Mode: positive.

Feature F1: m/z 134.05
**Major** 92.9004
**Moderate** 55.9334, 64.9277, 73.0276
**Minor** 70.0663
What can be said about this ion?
Likely inorganic or metal-containing ion. Confidence 0.80. It comes off at 24 s.

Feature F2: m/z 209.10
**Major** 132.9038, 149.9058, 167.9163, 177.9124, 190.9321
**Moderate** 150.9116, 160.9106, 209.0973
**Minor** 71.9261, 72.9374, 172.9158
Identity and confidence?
Likely inorganic or metal-containing ion. Confidence 0.80. It comes off at 23 s.

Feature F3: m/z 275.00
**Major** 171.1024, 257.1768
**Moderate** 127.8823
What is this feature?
Likely inorganic or metal-containing ion. A better scan would help confirm this. Confidence 0.78. It comes off at 23 s.

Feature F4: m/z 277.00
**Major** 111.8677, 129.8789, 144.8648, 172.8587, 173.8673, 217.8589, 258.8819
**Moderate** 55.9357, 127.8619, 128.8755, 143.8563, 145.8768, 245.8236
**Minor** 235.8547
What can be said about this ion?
Likely inorganic or metal-containing ion. Confidence 0.80. It comes off at 22 s.

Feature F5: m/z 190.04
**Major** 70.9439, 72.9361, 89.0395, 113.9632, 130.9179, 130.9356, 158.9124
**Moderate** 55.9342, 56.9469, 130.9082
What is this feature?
Likely inorganic or metal-containing ion. A better scan would help confirm this. Confidence 0.78. It comes off at 24 s.

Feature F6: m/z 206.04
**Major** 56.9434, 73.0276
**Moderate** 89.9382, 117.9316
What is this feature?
Likely inorganic or metal-containing ion. A better scan would help confirm this. Confidence 0.78. It comes off at 24 s.

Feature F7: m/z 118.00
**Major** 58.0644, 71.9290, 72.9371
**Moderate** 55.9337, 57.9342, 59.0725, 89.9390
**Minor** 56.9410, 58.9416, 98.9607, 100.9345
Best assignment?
Likely inorganic or metal-containing ion. Confidence 0.80. It comes off at 22 s.

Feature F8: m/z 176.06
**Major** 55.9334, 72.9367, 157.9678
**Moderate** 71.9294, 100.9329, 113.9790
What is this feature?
Likely inorganic or metal-containing ion. Confidence 0.80. It comes off at 24 s.

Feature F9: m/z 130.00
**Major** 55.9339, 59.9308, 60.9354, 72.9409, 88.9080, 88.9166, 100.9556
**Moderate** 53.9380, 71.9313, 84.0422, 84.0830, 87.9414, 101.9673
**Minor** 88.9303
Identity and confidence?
Likely inorganic or metal-containing ion. Confidence 0.80. It comes off at 23 s.

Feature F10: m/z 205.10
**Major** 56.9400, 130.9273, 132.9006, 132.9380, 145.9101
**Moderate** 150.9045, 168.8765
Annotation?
Likely inorganic or metal-containing ion. A better scan would help confirm this. Confidence 0.78. It comes off at 22 s.

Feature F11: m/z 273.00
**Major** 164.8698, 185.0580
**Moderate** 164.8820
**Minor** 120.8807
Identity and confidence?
Likely inorganic or metal-containing ion. A better scan would help confirm this. Confidence 0.78. It comes off at 23 s.

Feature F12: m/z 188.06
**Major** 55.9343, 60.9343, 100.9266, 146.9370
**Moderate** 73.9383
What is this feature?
Likely inorganic or metal-containing ion. A better scan would help confirm this. Confidence 0.78. It comes off at 24 s.

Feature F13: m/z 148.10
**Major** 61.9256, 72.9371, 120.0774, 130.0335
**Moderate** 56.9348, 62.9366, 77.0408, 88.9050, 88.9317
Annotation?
Likely inorganic or metal-containing ion. A better scan would help confirm this. Confidence 0.78. It comes off at 24 s.

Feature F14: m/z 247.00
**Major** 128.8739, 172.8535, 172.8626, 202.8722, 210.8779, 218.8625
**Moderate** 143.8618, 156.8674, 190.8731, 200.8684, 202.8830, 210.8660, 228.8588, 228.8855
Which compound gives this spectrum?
Likely inorganic or metal-containing ion. A better scan would help confirm this. Confidence 0.78. It comes off at 23 s.

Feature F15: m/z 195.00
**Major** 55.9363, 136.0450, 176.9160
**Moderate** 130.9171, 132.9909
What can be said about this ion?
Likely inorganic or metal-containing ion. A better scan would help confirm this. Confidence 0.78. It comes off at 23 s.

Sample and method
Source: Mus musculus
Acquired on: ABI Sciex 5600 TripleTOF
Sample metadata: material: serum; genotype: Ahr heterozygous (Ahr+/-); treatment: none (chow diet); chromatography: Reversed phase; ACQUITY UPLC BEH C18 (100 x 2.1mm,1.7um)
Study: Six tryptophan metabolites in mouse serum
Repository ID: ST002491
